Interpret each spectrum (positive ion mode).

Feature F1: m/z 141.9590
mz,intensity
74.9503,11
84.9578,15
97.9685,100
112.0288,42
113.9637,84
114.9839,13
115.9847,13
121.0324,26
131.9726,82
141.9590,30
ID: Reads as inorganic or metal-containing ion. It comes off at 13.8 min.

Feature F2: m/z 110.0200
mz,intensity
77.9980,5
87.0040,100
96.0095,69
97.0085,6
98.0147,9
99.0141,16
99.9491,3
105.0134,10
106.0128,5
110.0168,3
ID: Likely magnesium adduct ion: MgC2H7O2Na+. This scan alone may not settle the call. It comes off at 13.8 min.

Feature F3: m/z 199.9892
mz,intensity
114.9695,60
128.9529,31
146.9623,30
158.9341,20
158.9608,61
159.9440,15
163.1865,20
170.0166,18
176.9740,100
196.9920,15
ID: Reads as inorganic or metal-containing ion. This scan alone may not settle the call. It comes off at 13.8 min.

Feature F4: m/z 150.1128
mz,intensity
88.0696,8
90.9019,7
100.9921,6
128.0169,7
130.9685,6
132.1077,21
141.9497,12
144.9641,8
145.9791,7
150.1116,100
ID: Ion formula probably C6H16NO3+. It comes off at 13.8 min.

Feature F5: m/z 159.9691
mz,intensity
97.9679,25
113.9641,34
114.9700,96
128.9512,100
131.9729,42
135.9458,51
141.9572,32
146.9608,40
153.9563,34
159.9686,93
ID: Reads as inorganic or metal-containing ion. It comes off at 13.8 min.

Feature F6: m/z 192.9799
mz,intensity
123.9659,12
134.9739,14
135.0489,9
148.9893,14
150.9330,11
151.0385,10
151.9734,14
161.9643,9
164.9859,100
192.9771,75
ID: Reads as inorganic or metal-containing ion. This scan alone may not settle the call. It comes off at 13.8 min.

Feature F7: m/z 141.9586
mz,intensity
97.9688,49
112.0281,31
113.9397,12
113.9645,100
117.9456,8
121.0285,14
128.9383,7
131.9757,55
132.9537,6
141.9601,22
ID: Reads as inorganic or metal-containing ion. It comes off at 13.8 min.

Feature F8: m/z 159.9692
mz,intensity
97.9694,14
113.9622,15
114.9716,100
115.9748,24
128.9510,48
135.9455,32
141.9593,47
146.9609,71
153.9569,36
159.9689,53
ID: Reads as inorganic or metal-containing ion. It comes off at 13.8 min.

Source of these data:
Species: Mus musculus
Mass spectrometer: maXis
Study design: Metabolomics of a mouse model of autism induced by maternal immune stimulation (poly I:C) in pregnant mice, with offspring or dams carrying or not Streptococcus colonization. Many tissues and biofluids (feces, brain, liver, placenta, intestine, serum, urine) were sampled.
This injection: treatment: poly I:C, no Streptococcus; material: liver
Title: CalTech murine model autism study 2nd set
